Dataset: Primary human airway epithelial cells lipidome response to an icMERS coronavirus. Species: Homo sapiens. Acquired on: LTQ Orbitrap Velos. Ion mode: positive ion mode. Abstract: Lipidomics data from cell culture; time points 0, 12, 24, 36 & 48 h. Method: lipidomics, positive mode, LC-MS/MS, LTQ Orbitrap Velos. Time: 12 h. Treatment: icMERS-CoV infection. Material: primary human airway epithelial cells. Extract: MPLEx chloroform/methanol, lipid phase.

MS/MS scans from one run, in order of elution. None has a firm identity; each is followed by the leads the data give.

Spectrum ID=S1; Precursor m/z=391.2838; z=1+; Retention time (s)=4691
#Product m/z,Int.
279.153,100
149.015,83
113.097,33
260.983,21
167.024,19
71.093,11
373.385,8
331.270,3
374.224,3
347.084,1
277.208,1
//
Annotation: Ion formula probably C24H39O4+. Some main peaks are unassigned, so the spectrum may be mixed.

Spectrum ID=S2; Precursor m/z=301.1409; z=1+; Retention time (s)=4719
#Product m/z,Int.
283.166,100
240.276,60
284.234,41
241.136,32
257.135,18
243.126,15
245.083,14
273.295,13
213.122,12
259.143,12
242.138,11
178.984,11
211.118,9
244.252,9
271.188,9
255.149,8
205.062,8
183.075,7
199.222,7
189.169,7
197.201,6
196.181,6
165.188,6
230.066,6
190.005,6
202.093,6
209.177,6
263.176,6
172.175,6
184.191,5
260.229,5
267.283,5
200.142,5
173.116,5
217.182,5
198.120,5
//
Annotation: Ion formula probably C16H22NaO4+.

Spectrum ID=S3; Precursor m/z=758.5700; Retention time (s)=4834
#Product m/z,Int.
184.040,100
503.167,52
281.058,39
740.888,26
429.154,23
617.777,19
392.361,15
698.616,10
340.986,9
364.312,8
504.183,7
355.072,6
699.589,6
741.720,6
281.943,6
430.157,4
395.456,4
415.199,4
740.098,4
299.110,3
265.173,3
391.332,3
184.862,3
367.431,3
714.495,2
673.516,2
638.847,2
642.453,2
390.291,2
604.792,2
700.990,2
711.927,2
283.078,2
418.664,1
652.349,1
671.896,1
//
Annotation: Ion formula probably C42H81NO8P+.
